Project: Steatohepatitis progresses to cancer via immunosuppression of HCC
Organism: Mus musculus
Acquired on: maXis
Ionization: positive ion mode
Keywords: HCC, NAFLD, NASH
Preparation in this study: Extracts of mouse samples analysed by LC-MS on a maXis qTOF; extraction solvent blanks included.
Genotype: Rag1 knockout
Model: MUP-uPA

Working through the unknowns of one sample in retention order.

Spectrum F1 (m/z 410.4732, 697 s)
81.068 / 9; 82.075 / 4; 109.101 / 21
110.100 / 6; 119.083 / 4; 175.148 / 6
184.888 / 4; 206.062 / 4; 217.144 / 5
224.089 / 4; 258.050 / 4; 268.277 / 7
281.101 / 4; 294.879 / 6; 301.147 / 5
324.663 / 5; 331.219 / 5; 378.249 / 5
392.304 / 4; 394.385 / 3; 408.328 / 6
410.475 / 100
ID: Ion formula probably C28H60N+.

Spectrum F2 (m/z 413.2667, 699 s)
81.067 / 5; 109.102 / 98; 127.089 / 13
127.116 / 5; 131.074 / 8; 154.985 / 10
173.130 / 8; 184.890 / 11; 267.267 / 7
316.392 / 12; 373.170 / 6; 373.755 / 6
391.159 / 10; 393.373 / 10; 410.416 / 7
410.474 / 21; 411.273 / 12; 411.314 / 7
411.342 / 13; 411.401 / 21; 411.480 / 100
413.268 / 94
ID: Ion formula probably C24H38NaO4+. This scan alone may not settle the call.

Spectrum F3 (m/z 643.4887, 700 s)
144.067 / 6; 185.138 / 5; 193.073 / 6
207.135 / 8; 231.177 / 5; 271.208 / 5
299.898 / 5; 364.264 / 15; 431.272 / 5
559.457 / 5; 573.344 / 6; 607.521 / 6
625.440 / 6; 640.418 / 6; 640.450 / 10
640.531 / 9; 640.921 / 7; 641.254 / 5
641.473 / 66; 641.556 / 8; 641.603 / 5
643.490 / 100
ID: Ion formula probably C38H68NaO6+. This scan alone may not settle the call.

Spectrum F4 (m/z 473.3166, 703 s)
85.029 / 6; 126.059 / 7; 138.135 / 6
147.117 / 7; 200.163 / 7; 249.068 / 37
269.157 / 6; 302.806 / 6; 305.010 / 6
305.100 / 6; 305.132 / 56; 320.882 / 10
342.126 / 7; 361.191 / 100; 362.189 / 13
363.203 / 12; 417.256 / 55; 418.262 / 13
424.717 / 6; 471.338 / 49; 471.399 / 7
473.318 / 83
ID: Mass differences fit C4H8 to 417.256. Formula candidates: C31H41N2O2+ (56% of fragment height). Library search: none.

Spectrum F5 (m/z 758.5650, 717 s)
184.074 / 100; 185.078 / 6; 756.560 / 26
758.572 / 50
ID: Tentatively the lipid PC 34:2 (C42H80NO8P, [M+H]+).

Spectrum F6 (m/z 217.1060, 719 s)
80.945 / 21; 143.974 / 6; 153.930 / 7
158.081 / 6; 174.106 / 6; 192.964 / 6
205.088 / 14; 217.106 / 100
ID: Likely inorganic or metal-containing ion. This scan alone may not settle the call.

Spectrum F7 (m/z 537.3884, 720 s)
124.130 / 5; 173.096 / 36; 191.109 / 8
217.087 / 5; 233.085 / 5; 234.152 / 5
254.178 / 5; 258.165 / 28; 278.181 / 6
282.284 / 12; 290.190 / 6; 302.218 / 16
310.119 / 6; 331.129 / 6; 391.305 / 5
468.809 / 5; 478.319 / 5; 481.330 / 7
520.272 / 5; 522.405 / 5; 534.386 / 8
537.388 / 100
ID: Mass differences fit C4H8 to 481.330. Ion formula probably C33H54NaO4+. Another ion of the same compound would help confirm this.

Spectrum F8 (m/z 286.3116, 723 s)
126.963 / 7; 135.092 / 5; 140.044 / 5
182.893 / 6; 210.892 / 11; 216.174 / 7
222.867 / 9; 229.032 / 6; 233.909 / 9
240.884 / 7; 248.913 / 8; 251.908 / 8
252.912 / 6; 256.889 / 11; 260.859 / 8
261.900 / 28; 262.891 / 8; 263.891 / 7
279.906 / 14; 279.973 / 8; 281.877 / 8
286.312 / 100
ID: Ion formula probably C18H40NO+. This scan alone may not settle the call.

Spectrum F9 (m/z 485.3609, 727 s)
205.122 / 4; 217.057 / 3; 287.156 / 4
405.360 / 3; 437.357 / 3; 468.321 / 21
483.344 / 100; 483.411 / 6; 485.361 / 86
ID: Ion formula probably C29H50NaO4+. This scan alone may not settle the call.

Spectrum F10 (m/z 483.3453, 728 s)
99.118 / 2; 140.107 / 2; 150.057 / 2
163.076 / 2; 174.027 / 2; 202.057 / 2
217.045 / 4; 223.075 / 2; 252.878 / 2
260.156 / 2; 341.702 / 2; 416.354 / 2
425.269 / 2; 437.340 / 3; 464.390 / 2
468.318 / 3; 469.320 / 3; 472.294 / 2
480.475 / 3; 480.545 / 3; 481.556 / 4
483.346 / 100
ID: Mass differences fit CH2O2 to 437.340. Ion formula probably C31H47O4+. This scan alone may not settle the call.

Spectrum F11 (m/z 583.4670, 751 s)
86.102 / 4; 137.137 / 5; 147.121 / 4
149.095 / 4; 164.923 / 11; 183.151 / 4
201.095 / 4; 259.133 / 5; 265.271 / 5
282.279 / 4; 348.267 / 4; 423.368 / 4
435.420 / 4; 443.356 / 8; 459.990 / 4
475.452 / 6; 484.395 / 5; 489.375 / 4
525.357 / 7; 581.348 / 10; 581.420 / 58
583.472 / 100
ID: Ion formula probably C36H64NaO4+. Another ion of the same compound would help confirm this.

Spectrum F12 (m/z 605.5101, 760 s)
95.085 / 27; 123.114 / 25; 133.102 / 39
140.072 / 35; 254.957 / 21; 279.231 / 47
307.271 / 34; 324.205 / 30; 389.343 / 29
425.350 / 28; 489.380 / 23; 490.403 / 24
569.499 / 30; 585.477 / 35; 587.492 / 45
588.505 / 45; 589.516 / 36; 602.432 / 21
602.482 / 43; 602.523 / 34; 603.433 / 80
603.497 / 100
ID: Ion formula probably C38H69O5+. This scan alone may not settle the call.

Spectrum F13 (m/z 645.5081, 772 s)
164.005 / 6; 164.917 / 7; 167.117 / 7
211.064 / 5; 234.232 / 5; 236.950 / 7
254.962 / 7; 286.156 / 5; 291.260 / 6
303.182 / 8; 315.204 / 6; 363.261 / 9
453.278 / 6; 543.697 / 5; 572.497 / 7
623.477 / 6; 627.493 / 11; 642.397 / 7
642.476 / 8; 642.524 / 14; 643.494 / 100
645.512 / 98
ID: Ion formula probably C40H69O6+. This scan alone may not settle the call.

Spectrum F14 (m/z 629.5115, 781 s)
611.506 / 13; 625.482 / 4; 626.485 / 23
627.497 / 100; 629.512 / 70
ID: Mass differences fit H2O to 611.506. Ion formula probably C38H70NaO5+.

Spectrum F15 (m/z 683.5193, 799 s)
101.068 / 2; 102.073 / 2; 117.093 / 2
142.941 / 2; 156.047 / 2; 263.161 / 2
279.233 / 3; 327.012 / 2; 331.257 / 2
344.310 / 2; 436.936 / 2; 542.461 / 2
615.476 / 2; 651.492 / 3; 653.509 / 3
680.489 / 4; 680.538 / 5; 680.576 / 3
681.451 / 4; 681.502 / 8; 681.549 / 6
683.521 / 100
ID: Mass differences fit CH2O to 653.509, CH4O to 651.492. By mass alone: 117.093 C6H13O2+. No confident formula. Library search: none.
